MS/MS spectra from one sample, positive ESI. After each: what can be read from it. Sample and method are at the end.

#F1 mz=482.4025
(133.085, 27)
(177.110, 17)
(199.119, 6)
(221.138, 8)
(239.144, 7)
(265.165, 8)
(283.174, 51) [C12H27O7+]
(315.289, 6)
(384.233, 8)
(463.361, 11)
(464.360, 6)
(465.378, 100) [C25H53O7+]
(466.382, 25)
(482.406, 25) [precursor]
Likely formula C25H52O7 ([M+NH4]+, ion C25H56NO7+). A better scan would help confirm this. RT = 394 s.
Possible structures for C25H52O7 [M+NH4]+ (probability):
CCCCCCCCCCCCCOCCOCCOCCOCCOCCOCCO: 0.27
CC(C)CCCCCCCCCCOCCOCCOCCOCCOCCOCCO: 0.12
none of these: 0.61

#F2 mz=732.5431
(133.086, 7) [C6H13O3+]
(177.109, 6) [C8H17O4+]
(221.139, 3)
(257.243, 2) [C16H33O2+]
(271.261, 3) [C17H35O2+]
(301.274, 4) [C18H37O3+]
(309.194, 5)
(353.223, 5) [C27H29+]
(547.333, 3) [C24H51O13+]
(715.519, 14) [C36H75O13+]
(716.522, 6)
(729.534, 8)
(730.542, 5)
(732.546, 100)
Tentative composition C36H78NO13+. RT = 395 s

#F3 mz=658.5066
(133.088, 4)
(177.111, 6) [C8H17O4+]
(209.153, 2) [C13H21O2+]
(221.133, 4) [C17H17+]
(265.172, 2)
(271.260, 4) [C17H35O2+]
(315.294, 3)
(459.281, 4) [C20H43O11+]
(482.385, 9)
(640.426, 2)
(641.482, 26) [C33H69O11+]
(642.488, 11)
(656.489, 5)
(658.509, 100) [precursor]
Likely formula C33H68O11 ([M+NH4]+, ion C33H72NO11+). A better scan would help confirm this. RT = 394 s.
Possible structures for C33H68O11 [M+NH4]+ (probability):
C13-Alcohol-10-ethoxylate, CCCCCCCCCCCCCOCCOCCOCCOCCOCCOCCOCCOCCOCCOCCO: 0.37
CC(C)CCCCCCCCCCOCCOCCOCCOCCOCCOCCOCCOCCOCCOCCO: 0.10
none of these: 0.53

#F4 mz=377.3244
(107.070, 3)
(113.133, 3)
(127.148, 6) [C9H19+]
(133.085, 42)
(141.162, 3)
(149.060, 4)
(151.097, 11) [C6H15O4+]
(177.110, 16)
(178.119, 3)
(183.210, 2)
(195.123, 100) [C8H19O5+]
(196.126, 11)
(197.130, 5)
(377.325, 23) [precursor]
Tentatively 2-[2-[2-(2-tridecoxyethoxy)ethoxy]ethoxy]ethanol, CCCCCCCCCCCCCOCCOCCOCCOCCO or a related isomer (C21H44O5, [M+H]+). RT = 409 s.
Possible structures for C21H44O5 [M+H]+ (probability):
2-[2-[2-(2-tridecoxyethoxy)ethoxy]ethoxy]ethanol, CCCCCCCCCCCCCOCCOCCOCCOCCO: 0.54
none of these: 0.46

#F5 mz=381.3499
(93.072, 6)
(111.113, 6)
(119.083, 10) [C9H11+]
(133.100, 12) [C10H13+]
(145.100, 15) [C11H13+]
(159.115, 15) [C12H15+]
(161.132, 12) [C12H17+]
(195.121, 8)
(233.222, 8) [C17H29+]
(241.192, 7) [C18H25+]
(261.256, 8) [C19H33+]
(287.277, 6)
(301.286, 6) [C22H37+]
(381.350, 100) [precursor]
Tentative composition C28H45+. A better scan would help confirm this. RT = 414 s

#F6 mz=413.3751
(95.085, 10) [C7H11+]
(109.101, 9) [C8H13+]
(131.088, 7)
(145.100, 7) [C11H13+]
(159.115, 12) [C12H15+]
(175.146, 9) [C13H19+]
(187.147, 8) [C14H19+]
(201.167, 9)
(255.209, 14) [C19H27+]
(273.217, 13) [C19H29O+]
(395.366, 45) [C29H47+]
(396.372, 34)
(397.373, 8)
(413.376, 100) [precursor]
Tentative composition C29H49O+. RT = 411 s

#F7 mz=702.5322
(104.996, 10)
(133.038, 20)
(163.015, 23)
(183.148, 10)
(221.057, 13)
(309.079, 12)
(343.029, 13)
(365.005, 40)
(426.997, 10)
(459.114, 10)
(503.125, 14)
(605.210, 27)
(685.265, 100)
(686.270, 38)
The ion is C35H76NO12+. A better scan would help confirm this. RT = 397 s

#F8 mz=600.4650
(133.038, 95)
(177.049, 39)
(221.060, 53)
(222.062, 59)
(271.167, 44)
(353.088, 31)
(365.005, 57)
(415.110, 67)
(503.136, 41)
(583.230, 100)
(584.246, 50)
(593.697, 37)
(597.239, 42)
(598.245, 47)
Tentative composition C30H66NO10+. A better scan would help confirm this. Some main peaks are unassigned, so the spectrum may be mixed. RT = 399 s

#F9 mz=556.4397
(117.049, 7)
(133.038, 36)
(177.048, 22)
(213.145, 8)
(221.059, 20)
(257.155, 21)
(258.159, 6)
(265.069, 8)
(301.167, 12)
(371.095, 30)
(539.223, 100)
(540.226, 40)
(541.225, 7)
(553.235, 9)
Tentative composition C28H62NO9+. A better scan would help confirm this. RT = 398 s

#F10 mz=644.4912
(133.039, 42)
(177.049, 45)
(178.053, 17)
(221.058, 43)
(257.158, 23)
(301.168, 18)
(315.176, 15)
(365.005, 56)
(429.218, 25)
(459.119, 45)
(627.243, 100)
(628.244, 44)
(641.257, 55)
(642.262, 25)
Tentative composition C32H70NO11+. A better scan would help confirm this. RT = 397 s

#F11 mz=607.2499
(105.034, 28) [C7H5O+]
(118.070, 5)
(163.074, 100) [C10H11O2+]
(164.078, 17)
(221.113, 8)
(222.120, 8)
(255.212, 5) [C19H27+]
(285.252, 6)
(296.197, 6)
(366.139, 11)
(487.771, 6)
(565.333, 6)
(605.435, 9)
(605.478, 7)
Tentative composition C34H39O10+. This ion alone may not settle the call. RT = 418 s

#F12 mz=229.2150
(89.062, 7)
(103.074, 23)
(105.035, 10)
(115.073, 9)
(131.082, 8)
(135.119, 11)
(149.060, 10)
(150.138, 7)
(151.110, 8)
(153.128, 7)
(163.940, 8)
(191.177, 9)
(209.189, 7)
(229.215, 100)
Tentative composition C14H29O2+. RT = 419 s

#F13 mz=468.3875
(133.085, 26)
(177.112, 25)
(221.139, 9)
(239.147, 6) [C10H23O6+]
(257.246, 15) [C16H33O2+]
(265.163, 5)
(283.175, 28) [C12H27O7+]
(284.178, 5)
(301.271, 6)
(362.223, 7)
(451.362, 100) [C24H51O7+]
(452.363, 24)
(453.367, 6)
(468.390, 18)
Tentatively Hexaethylene glycol monododecyl ether, CCCCCCCCCCCCOCCOCCOCCOCCOCCOCCO or a related isomer (C24H50O7, [M+NH4]+). RT = 399 s.
Possible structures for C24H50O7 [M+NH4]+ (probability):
Hexaethylene glycol monododecyl ether, CCCCCCCCCCCCOCCOCCOCCOCCOCCOCCO: 0.68
none of these: 0.32

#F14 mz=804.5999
(133.082, 3)
(177.112, 4) [C8H17O4+]
(179.114, 2)
(184.077, 3)
(265.168, 3)
(317.220, 3)
(353.214, 3) [C16H33O8+]
(365.134, 3)
(591.364, 4)
(787.573, 13) [C40H83O14+]
(788.578, 7) [C39H82NO14+]
(789.586, 4)
(801.506, 3)
(804.602, 100) [precursor]
The ion is C40H86NO14+. Likely class: Organooxygen compounds. A better scan would help confirm this. RT = 434 s

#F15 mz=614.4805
(133.086, 6) [C6H13O3+]
(177.112, 5) [C8H17O4+]
(221.135, 5) [C10H21O5+]
(267.170, 3) [C19H23O+]
(337.107, 15)
(415.253, 6) [C18H39O10+]
(416.253, 3)
(582.364, 3)
(593.347, 3)
(597.456, 38) [C31H65O10+]
(598.458, 7)
(599.465, 6)
(612.408, 3)
(614.485, 100) [precursor]
Likely formula C31H64O10 ([M+NH4]+, ion C31H68NO10+). A better scan would help confirm this. RT = 395 s.
Possible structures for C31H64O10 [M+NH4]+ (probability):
CCCCCCCCCCCCCOCCOCCOCCOCCOCCOCCOCCOCCOCCO: 0.30
CC(C)CCCCCCCCCCOCCOCCOCCOCCOCCOCCOCCOCCOCCO: 0.06
CCCCCCCCCCC(C)COCCOCCOCCOCCOCCOCCOCCOCCOCCO: 0.04
none of these: 0.60

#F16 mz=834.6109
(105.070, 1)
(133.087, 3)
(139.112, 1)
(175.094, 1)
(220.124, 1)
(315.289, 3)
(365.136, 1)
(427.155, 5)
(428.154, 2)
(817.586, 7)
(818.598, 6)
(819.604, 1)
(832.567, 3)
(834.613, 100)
Tentative composition C41H88NO15+. A better scan would help confirm this. RT = 394 s

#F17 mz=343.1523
(91.054, 2)
(105.033, 32) [C7H5O+]
(106.042, 2)
(163.074, 100) [C10H11O2+]
(164.078, 21)
(165.124, 2)
(180.979, 2)
(185.024, 2)
(291.268, 3)
(301.136, 7)
(303.226, 2)
(309.202, 3)
(341.213, 2)
(341.275, 2)
Likely formula C20H22O5 ([M+H]+, ion C20H23O5+). A better scan would help confirm this. RT = 418 s.
Possible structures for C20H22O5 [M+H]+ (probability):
Di(propylene glycol) dibenzoate, CC(COCC(C)OC(=O)c1ccccc1)OC(=O)c1ccccc1: 0.29
2-(2-benzoyloxypropoxy)propyl benzoate, CC(COC(=O)c1ccccc1)OCC(C)OC(=O)c1ccccc1: 0.17
3-(3-benzoyloxypropoxy)propyl benzoate, O=C(OCCCOCCCOC(=O)c1ccccc1)c1ccccc1: 0.09
3-(2-benzoyloxypropoxy)propyl benzoate, CC(COCCCOC(=O)c1ccccc1)OC(=O)c1ccccc1: 0.03
none of these: 0.42

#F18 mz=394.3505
(127.147, 4) [C9H19+]
(133.085, 26)
(134.088, 3)
(151.097, 4) [C6H15O4+]
(157.102, 5)
(177.110, 16)
(183.210, 6) [C13H27+]
(195.123, 100) [C8H19O5+]
(196.127, 4)
(255.204, 3)
(279.167, 3)
(377.326, 88) [C21H45O5+]
(378.328, 21)
(379.331, 5)
Tentative composition C21H48NO5+. RT = 402 s.
Possible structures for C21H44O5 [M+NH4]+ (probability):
2-[2-[2-(2-tridecoxyethoxy)ethoxy]ethoxy]ethanol, CCCCCCCCCCCCCOCCOCCOCCOCCO: 0.11
none of these: 0.89

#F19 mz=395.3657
(105.070, 5) [C8H9+]
(117.069, 4) [C9H9+]
(131.084, 5) [C10H11+]
(133.100, 9) [C10H13+]
(145.100, 11) [C11H13+]
(147.116, 9) [C11H15+]
(159.116, 11) [C12H15+]
(173.132, 4) [C13H17+]
(195.122, 16)
(241.193, 4) [C18H25+]
(275.272, 5) [C20H35+]
(377.325, 13)
(378.328, 4)
(395.367, 100) [precursor]
Tentative composition C29H47+. A better scan would help confirm this. RT = 424 s.
Possible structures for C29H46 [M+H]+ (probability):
CCC(C=CC(C)C1CCC2C3CC=C4C=CCCC4(C)C3CCC12C)C(C)C: 0.07
CCC(C=CC(C)C1CCC2C3CC=C4CC=CCC4(C)C3CCC12C)C(C)C: 0.07
C=CC(C=CC(C)C1CCC2C3CC=C4CCCCC4(C)C3CCC12C)C(C)C: 0.05
CC=C(CCC(C)C1CCC2C3CC=C4C=CCCC4(C)C3CCC12C)C(C)C: 0.05
none of these: 0.76

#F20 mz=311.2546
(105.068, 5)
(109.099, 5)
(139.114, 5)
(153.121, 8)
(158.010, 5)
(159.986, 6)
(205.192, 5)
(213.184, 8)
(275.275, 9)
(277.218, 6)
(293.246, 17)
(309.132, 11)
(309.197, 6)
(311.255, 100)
Tentative composition C19H35O3+. A better scan would help confirm this. RT = 418 s

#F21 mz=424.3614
(133.085, 28)
(169.195, 8) [C12H25+]
(177.112, 20)
(199.124, 6)
(221.138, 10)
(239.149, 32) [C10H23O6+]
(257.246, 14)
(301.273, 6)
(318.193, 7)
(363.306, 8) [C20H43O5+]
(407.335, 100) [C22H47O6+]
(408.339, 18)
(415.250, 7)
(421.357, 6)
[M+NH4]+ of C22H46O6; probably Laureth-5, CCCCCCCCCCCCOCCOCCOCCOCCOCCO or a near isomer. RT = 401 s.
Possible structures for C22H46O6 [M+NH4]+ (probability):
Laureth-5, CCCCCCCCCCCCOCCOCCOCCOCCOCCO: 0.76
CCCCCCCCC(C)CCOCCOCCOCCOCCOCCO: 0.03
none of these: 0.21

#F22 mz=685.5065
(133.086, 68) [C6H13O3+]
(134.089, 14)
(177.113, 37) [C8H17O4+]
(178.113, 9)
(183.213, 15)
(221.137, 27) [C10H21O5+]
(265.165, 24) [C12H25O6+]
(271.264, 24) [C17H35O2+]
(309.186, 12)
(315.287, 27) [C19H39O3+]
(503.305, 40) [C22H47O12+]
(504.311, 12)
(641.482, 9) [C33H69O11+]
(685.511, 100) [precursor]
Tentative composition C35H73O12+. RT = 403 s.
Possible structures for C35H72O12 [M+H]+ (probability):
CCCCCCCCCCCCCOCCOCCOCCOCCOCCOCCOCCOCCOCCOCCOCCO: 0.43
CC(C)CCCCCCCCCCOCCOCCOCCOCCOCCOCCOCCOCCOCCOCCOCCO: 0.04
none of these: 0.53

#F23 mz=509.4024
(113.131, 11) [C8H17+]
(127.149, 12) [C9H19+]
(133.086, 65)
(177.111, 34)
(183.208, 24) [C13H27+]
(221.138, 15)
(239.152, 10)
(265.161, 16) [C12H25O6+]
(271.264, 12) [C17H35O2+]
(283.174, 17) [C12H27O7+]
(315.290, 40) [C19H39O3+]
(327.200, 100) [C14H31O8+]
(328.204, 21)
(509.405, 65) [precursor]
Likely formula C27H56O8 ([M+H]+, ion C27H57O8+). A better scan would help confirm this. RT = 407 s.
Possible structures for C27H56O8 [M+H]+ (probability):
CCCCCCCCCCCCCOCCOCCOCCOCCOCCOCCOCCO: 0.20
CC(C)CCCCCCCCCCOCCOCCOCCOCCOCCOCCOCCO: 0.08
none of these: 0.72

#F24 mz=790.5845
(133.085, 3) [C6H13O3+]
(177.113, 2) [C8H17O4+]
(221.137, 1) [C10H21O5+]
(265.163, 2) [C12H25O6+]
(403.343, 1)
(427.147, 1)
(693.430, 1)
(729.539, 2) [C37H77O13+]
(773.563, 10) [C39H81O14+]
(774.560, 5) [C38H80NO14+]
(775.574, 1)
(787.494, 1)
(788.561, 2)
(790.589, 100) [precursor]
Tentative composition C39H84NO14+. A better scan would help confirm this. RT = 395 s

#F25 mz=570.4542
(133.085, 19) [C6H13O3+]
(177.111, 7) [C8H17O4+]
(221.138, 7) [C10H21O5+]
(243.152, 6)
(265.165, 7) [C12H25O6+]
(315.288, 8)
(371.228, 16) [C16H35O9+]
(538.334, 5)
(551.419, 16)
(552.415, 6)
(553.430, 60) [C29H61O9+]
(554.432, 13)
(568.440, 14)
(570.456, 100) [precursor]
Likely formula C29H60O9 ([M+NH4]+, ion C29H64NO9+). A better scan would help confirm this. RT = 393 s.
Possible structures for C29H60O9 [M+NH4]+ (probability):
CCCCCCCCCCCCCOCCOCCOCCOCCOCCOCCOCCOCCO: 0.24
CC(C)CCCCCCCCCCOCCOCCOCCOCCOCCOCCOCCOCCO: 0.05
none of these: 0.71

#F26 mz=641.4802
(133.085, 62) [C6H13O3+]
(177.111, 49) [C8H17O4+]
(183.209, 22) [C13H27+]
(221.139, 43) [C10H21O5+]
(265.164, 15) [C12H25O6+]
(271.261, 32) [C17H35O2+]
(315.288, 19) [C19H39O3+]
(325.199, 39) [C18H29O5+]
(326.201, 18)
(337.102, 57)
(338.105, 16)
(459.280, 25) [C20H43O11+]
(623.426, 21)
(641.482, 100) [precursor]
Likely formula C33H68O11 ([M+H]+, ion C33H69O11+). RT = 405 s.
Possible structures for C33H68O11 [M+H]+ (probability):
C13-Alcohol-10-ethoxylate, CCCCCCCCCCCCCOCCOCCOCCOCCOCCOCCOCCOCCOCCOCCO: 0.23
CC(C)CCCCCCCCCCOCCOCCOCCOCCOCCOCCOCCOCCOCCOCCO: 0.07
none of these: 0.70

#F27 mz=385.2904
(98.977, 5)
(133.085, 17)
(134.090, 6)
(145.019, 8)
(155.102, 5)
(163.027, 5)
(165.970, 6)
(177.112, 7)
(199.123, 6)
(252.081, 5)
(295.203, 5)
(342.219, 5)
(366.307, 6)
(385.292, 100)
Tentative composition C20H42NaO5+. This ion alone may not settle the call. RT = 402 s

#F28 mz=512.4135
(133.086, 18) [C6H13O3+]
(177.111, 17) [C8H17O4+]
(221.138, 10) [C10H21O5+]
(239.146, 6) [C10H23O6+]
(257.247, 12) [C16H33O2+]
(301.271, 13)
(327.202, 31) [C14H31O8+]
(406.246, 8)
(495.389, 100) [C26H55O8+]
(496.391, 27)
(497.394, 11)
(505.857, 11)
(509.404, 12)
(512.415, 70)
Tentatively Dodecylheptaglycol, CCCCCCCCCCCCOCCOCCOCCOCCOCCOCCOCCO or a related isomer (C26H54O8, [M+NH4]+). RT = 399 s.
Possible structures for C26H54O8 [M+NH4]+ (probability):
Dodecylheptaglycol, CCCCCCCCCCCCOCCOCCOCCOCCOCCOCCOCCO: 0.57
none of these: 0.43

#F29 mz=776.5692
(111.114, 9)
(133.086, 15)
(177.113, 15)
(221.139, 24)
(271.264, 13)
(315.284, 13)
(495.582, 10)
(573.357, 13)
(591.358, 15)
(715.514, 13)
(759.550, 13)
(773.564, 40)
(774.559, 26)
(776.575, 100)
Tentative composition C38H82NO14+. This ion alone may not settle the call. RT = 395 s

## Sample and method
Source: Homo sapiens
MS platform: maXis
Material: skin swab
Project: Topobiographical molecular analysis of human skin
